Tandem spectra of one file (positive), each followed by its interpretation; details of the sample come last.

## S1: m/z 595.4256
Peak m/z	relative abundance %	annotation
95.053	6
121.104	6
201.049	4
225.061	8
239.178	4	C18H23+
242.089	6
265.187	4
284.214	7
285.169	5
291.109	5
295.217	7	C20H27N2+
296.202	13	C20H26NO+
297.716	6
298.172	4
298.217	100	C20H28NO+
298.257	7
299.219	23
300.276	5
301.262	5	C20H33N2+
314.214	5
347.185	7
367.139	7
371.167	16
440.883	5
463.997	8
506.197	5
579.355	6
Annotation: Ion formula probably C40H55N2O2+. This scan alone may not settle the call. RT = 6.6 min

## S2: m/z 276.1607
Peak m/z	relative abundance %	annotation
106.078	8
128.056	9
129.071	8	C10H9+
130.061	10
131.068	8
133.062	9
137.061	8	C8H9O2+
146.060	12	C9H8NO+
147.067	24
149.072	9
154.075	7
156.033	8
160.036	9
160.074	10
175.064	100
176.065	26
177.091	9	C11H13O2+ loss of C5H9NO
179.125	8
188.070	33	C11H10NO2+ loss of C5H12O
191.074	7
193.121	9	C12H17O2+ loss of C4H5NO
202.085	13
215.100	7
217.108	10
218.157	9
221.116	8	C13H17O3+ loss of C3H5N
230.113	7
274.181	26
Annotation: Ion formula probably C16H22NO3+. RT = 7.1 min.
Chance of each structure for C16H21NO3 [M+H]+: 3-hydroxy-2-(7-hydroxyheptyl)-1H-quinolin-4-one, OCCCCCCCc1nc2ccccc2c(O)c1O (in silico) 11%; other 89%

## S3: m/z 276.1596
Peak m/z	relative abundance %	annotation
59.934	9
68.098	11
79.053	11
109.103	9
115.037	8
117.058	8
121.027	13	C7H5O2+
128.050	8	C9H6N+
130.064	12	C9H8N+
131.084	8
146.059	20	C9H8NO+
147.068	24
155.073	11
172.078	9
175.063	100
176.067	9
177.024	8
178.088	9
182.143	9
186.054	19
188.070	23	C11H10NO2+ loss of C5H12O
189.071	10
202.088	9
216.110	10
258.161	10
274.177	21
274.283	10
276.161	9	C16H22NO3+ precursor
Annotation: Ion C16H22NO3+, likely [M+H]+ of C16H21NO3; structure open. RT = 7.5 min

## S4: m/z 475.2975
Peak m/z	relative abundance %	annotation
97.102	11	C7H13+
125.073	12
148.120	9
155.115	7
182.077	10
185.104	8
193.080	7
221.077	7
244.878	12
251.047	58	C12H12O4P+
251.092	12
252.053	12
277.267	7
283.896	8
289.088	9
307.109	100	C16H20O4P+
308.118	20
309.124	9
317.318	8	C23H41+
327.116	9
329.096	9
349.143	11
363.171	59	C20H28O4P+
364.178	21
365.096	10
366.297	8
379.080	7
473.312	7
Annotation: Ion formula probably C28H44O4P+. Class: Organic phosphoric acids and derivatives. RT = 8.2 min.
Chance of each structure for C28H43O4P [M+H]+: CC(C)(C)CC(C)(C)c1ccc(OP(=O)(O)Oc2ccc(C(C)(C)CC(C)(C)C)cc2)cc1 20%; bis(4-tert-butylphenyl) 2-ethylhexyl phosphate, CCCCC(CC)COP(=O)(Oc1ccc(C(C)(C)C)cc1)Oc1ccc(C(C)(C)C)cc1 6%; bis(2,4-ditert-butylphenyl) hydrogen phosphate, CC(C)(C)c1ccc(OP(=O)(O)Oc2ccc(C(C)(C)C)cc2C(C)(C)C)c(C(C)(C)C)c1 5%; other 69%

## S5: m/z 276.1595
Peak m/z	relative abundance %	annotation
96.922	9
105.034	15	C7H5O+
129.055	9	C6H9O3+
130.068	18
133.062	12
145.052	10
146.061	52	C9H8NO+
147.068	46
163.065	13
174.057	10
175.062	100
176.066	12
184.085	13
186.057	5
187.051	8
188.071	45	C11H10NO2+ loss of C5H12O
189.080	16
200.066	8
200.103	9
202.089	26
203.098	14
204.099	13
214.119	11
227.126	10
258.152	8
273.197	13
274.180	20
276.156	10	C16H22NO3+ precursor
Annotation: Ion C16H22NO3+, likely [M+H]+ of C16H21NO3; structure open. This scan alone may not settle the call. RT = 9.2 min

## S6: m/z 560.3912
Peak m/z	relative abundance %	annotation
102.987	6
117.937	6
121.024	15
121.068	7
139.070	7
170.100	6
179.072	10	C10H11O3+
181.123	9	C11H17O2+
182.117	9
193.124	7	C12H17O2+
197.081	10	C10H13O4+
208.128	15
209.133	6
221.148	7
236.126	22
262.144	6
276.121	9
318.136	9
336.146	16
365.769	7
388.246	7	C21H35NNaO4+
446.253	7	C23H37NNaO6+
447.267	10
448.267	43	C23H39NNaO6+
449.270	17
500.364	8
558.369	12
560.394	100	C31H55NNaO6+ precursor
Annotation: Ion C31H55NNaO6+, likely [M+Na]+ of C31H55NO6; structure open. This scan alone may not settle the call. RT = 9.6 min

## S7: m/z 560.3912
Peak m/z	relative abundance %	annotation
105.047	7
151.075	7	C9H11O2+
190.160	9	C13H20N+
193.049	7	C10H9O4+
197.080	29
198.086	10
206.120	8
208.133	13	C12H18NO2+
218.111	11
236.129	17	C13H18NO3+
254.144	21
255.136	9
276.125	8	C15H18NO4+
305.171	22	C16H26NaO4+
334.126	7	C15H21NNaO6+
336.143	8	C15H23NNaO6+
386.226	8
388.249	21	C21H35NNaO4+
390.258	7	C21H37NNaO4+
399.322	9	C25H44NaO2+
403.280	7	C23H40NaO4+
446.248	16	C23H37NNaO6+
448.263	24
449.270	13
500.370	29	C29H51NNaO4+ loss of C2H4O2
501.376	16
558.375	30
560.388	100	C31H55NNaO6+ precursor
Annotation: Ion C31H55NNaO6+, likely [M+Na]+ of C31H55NO6; structure open. This scan alone may not settle the call. RT = 9.7 min

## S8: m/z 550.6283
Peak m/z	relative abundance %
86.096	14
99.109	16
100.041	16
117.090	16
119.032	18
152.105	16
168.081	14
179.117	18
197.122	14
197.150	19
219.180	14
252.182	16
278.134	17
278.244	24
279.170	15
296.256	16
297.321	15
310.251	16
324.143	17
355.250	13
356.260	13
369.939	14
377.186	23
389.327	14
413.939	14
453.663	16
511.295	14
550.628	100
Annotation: Ion formula probably C38H80N+. This scan alone may not settle the call. Much of the strong signal is not assigned to this ion. RT = 9.9 min

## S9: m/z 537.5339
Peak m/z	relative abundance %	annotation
96.081	10	C6H10N+
98.873	8
109.097	7
111.045	11	C6H7O2+
111.116	7	C8H15+
121.102	11	C9H13+
131.086	6	C10H11+
193.060	8
206.246	9
242.993	7
256.265	13	C16H34NO+
260.171	6
264.272	11
265.268	8
277.088	6
279.243	10	C17H31N2O+
281.293	15	C18H37N2+
282.279	100	C18H36NO+
283.285	14
299.308	31	C18H39N2O+
307.794	9
311.137	7
311.295	12	C20H39O2+
323.002	6
381.794	6
497.283	6
515.303	8
534.572	7
Annotation: Ion formula probably C34H69N2O2+. RT = 10.2 min.
Chance of each structure for C34H68N2O2 [M+H]+: N-[2-(hexadecanoylamino)ethyl]hexadecanamide, CCCCCCCCCCCCCCCC(=O)NCCNC(=O)CCCCCCCCCCCCCCC 32%; 2-hexyl-N-[2-(2-hexyldecanoylamino)ethyl]decanamide, CCCCCCCCC(CCCCCC)C(=O)NCCNC(=O)C(CCCCCC)CCCCCCCC 3%; other 65%

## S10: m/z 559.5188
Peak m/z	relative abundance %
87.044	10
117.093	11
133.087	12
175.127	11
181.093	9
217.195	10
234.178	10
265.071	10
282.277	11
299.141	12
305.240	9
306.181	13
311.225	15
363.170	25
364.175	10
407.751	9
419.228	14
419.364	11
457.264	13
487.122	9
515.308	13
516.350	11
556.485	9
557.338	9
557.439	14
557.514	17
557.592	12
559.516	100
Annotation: Ion formula probably C34H68N2NaO2+. This ion alone may not settle the call. RT = 10.4 min

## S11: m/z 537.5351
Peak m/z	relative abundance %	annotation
281.296	12	C18H37N2+
282.279	100	C18H36NO+
283.281	18
299.305	22	C18H39N2O+
310.311	5	C20H40NO+
Annotation: [M+H]+ of C34H68N2O2; a weak lead is N-[2-(hexadecanoylamino)ethyl]hexadecanamide, CCCCCCCCCCCCCCCC(=O)NCCNC(=O)CCCCCCCCCCCCCCC or something close to it. Class: Fatty Acyls. RT = 10.4 min.
Chance of each structure for C34H68N2O2 [M+H]+: N-[2-(hexadecanoylamino)ethyl]hexadecanamide, CCCCCCCCCCCCCCCC(=O)NCCNC(=O)CCCCCCCCCCCCCCC 64%; other 36%

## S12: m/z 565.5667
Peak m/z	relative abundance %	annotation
169.046	7
178.123	7	C11H16NO+
208.186	7
234.215	7
280.750	7
281.293	34	C18H37N2+
282.280	100	C18H36NO+
283.286	11
284.339	7
299.306	26	C18H39N2O+
300.190	7
300.311	7
309.322	23
310.313	72	C20H40NO+
311.315	22
313.326	9
322.270	7
327.335	29	C20H43N2O+
497.358	8
498.387	8
521.513	7
527.394	7
548.585	7
562.315	12
562.341	13
563.447	12
563.545	8
565.564	12	C36H73N2O2+ precursor
Annotation: Likely N-[2-(hexadecanoylamino)ethyl]octadecanamide, CCCCCCCCCCCCCCCCCC(=O)NCCNC(=O)CCCCCCCCCCCCCCC or a close isomer (C36H72N2O2, [M+H]+). Class: Fatty Acyls. This scan alone may not settle the call. RT = 10.8 min.
Chance of each structure for C36H72N2O2 [M+H]+: N-[2-(hexadecanoylamino)ethyl]octadecanamide, CCCCCCCCCCCCCCCCCC(=O)NCCNC(=O)CCCCCCCCCCCCCCC 74%; other 26%

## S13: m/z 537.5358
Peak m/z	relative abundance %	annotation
81.070	7	C6H9+
82.070	9
106.998	6
234.754	10
236.872	11
254.251	8
254.309	7
256.271	7
264.266	8
265.003	7
265.256	8
280.264	9	C18H34NO+
281.296	12	C18H37N2+
281.350	8
282.280	100	C18H36NO+
283.284	40
297.205	7
299.309	29
300.306	6
310.313	7
311.285	8
321.140	8
336.807	15
440.433	8
494.388	8
495.357	8
519.527	7	C34H67N2O+ loss of H2O
535.239	9
Annotation: Ion C34H69N2O2+, likely [M+H]+ of C34H68N2O2; structure open. Class: Fatty Acyls. RT = 11.0 min.
Chance of each structure for C34H68N2O2 [M+H]+: N-[2-(hexadecanoylamino)ethyl]hexadecanamide, CCCCCCCCCCCCCCCC(=O)NCCNC(=O)CCCCCCCCCCCCCCC 20%; 2-hexyl-N-[2-(2-hexyldecanoylamino)ethyl]decanamide, CCCCCCCCC(CCCCCC)C(=O)NCCNC(=O)C(CCCCCC)CCCCCCCC 4%; other 76%

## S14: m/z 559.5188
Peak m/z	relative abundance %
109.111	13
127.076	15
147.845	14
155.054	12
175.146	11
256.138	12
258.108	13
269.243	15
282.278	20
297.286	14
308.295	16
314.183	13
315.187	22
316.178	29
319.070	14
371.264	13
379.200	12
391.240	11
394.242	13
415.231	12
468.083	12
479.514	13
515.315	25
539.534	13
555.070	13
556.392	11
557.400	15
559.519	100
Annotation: Ion formula probably C34H68N2NaO2+. This ion alone may not settle the call. RT = 11.0 min

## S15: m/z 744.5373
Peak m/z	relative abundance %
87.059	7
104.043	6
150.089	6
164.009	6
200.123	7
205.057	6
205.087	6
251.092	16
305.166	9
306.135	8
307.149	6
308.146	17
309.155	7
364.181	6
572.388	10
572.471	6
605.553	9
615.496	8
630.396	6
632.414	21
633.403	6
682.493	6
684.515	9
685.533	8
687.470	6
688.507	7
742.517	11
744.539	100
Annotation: Neutral losses: C2H4O2 to 684.515, C5H7NO3 to 615.496. RT = 11.2 min

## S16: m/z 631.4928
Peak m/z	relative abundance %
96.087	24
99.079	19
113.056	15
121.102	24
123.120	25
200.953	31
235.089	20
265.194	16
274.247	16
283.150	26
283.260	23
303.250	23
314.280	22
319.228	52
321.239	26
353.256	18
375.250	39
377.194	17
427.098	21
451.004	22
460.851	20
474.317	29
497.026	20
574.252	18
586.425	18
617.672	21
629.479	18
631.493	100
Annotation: Ion formula probably C37H68NaO6+. This scan alone may not settle the call. RT = 11.7 min

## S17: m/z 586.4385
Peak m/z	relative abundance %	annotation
123.123	15
152.154	12
191.033	11
202.170	12
226.096	12
231.104	11
247.167	10
264.277	13
282.164	12
283.157	12
310.094	12
310.122	14
328.243	13
335.190	12
342.206	11
357.017	11
362.186	30	C20H29NO3P+
363.193	12
364.205	11	C20H31NO3P+
417.288	11
418.252	55	C24H37NO3P+
419.249	14
459.325	11
474.314	100	C28H45NO3P+
475.321	41
530.379	27	C32H53NO3P+ loss of C4H8
546.998	12
586.443	16	C36H61NO3P+ precursor
Annotation: Ion C36H61NO3P+, likely [M+H]+ of C36H60NO3P; structure open. Class: Benzene and substituted derivatives. This scan alone may not settle the call. RT = 11.7 min.
Chance of each structure for C36H60NO3P [M+H]+: CCCCN(CCCC)P(=O)(Oc1ccc(C(C)(C)C)cc1C(C)(C)C)Oc1ccc(C(C)(C)C)cc1C(C)(C)C (in silico) 9%; CC(C)(C)c1cc(C(C)(C)C)c(OP(N)(=O)Oc2c(C(C)(C)C)cc(C(C)(C)C)cc2C(C)(C)C)c(C(C)(C)C)c1 (in silico) 3%; other 88%

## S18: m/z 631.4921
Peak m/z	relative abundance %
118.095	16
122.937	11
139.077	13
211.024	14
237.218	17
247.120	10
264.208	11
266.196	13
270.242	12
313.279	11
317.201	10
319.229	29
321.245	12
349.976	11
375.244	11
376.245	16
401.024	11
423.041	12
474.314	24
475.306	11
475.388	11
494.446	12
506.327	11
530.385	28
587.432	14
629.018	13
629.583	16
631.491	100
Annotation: Ion formula probably C37H68NaO6+. This scan alone may not settle the call. RT = 11.8 min

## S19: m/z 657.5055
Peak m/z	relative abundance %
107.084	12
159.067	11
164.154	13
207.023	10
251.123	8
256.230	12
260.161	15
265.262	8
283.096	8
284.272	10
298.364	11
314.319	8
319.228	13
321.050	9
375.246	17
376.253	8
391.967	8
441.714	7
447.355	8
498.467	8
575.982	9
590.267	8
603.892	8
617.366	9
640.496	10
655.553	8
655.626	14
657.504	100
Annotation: Ion formula probably C39H70NaO6+. The call may need more than this one scan. RT = 11.9 min

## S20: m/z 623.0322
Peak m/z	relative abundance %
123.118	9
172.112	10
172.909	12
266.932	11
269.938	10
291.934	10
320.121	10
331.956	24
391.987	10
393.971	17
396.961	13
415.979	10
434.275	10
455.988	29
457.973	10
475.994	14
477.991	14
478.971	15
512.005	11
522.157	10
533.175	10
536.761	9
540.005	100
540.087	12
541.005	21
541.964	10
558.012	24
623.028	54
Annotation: By mass alone: 172.112 C12H14N+, 123.118 C9H15+. RT = 13.5 min

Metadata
Study organism: Homo sapiens
Mass spectrometer: maXis
Preparation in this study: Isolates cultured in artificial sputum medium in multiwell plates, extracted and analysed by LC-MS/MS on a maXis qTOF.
Material: culture
Medium: artificial sputum medium
Dataset: CF Strains ASM Media
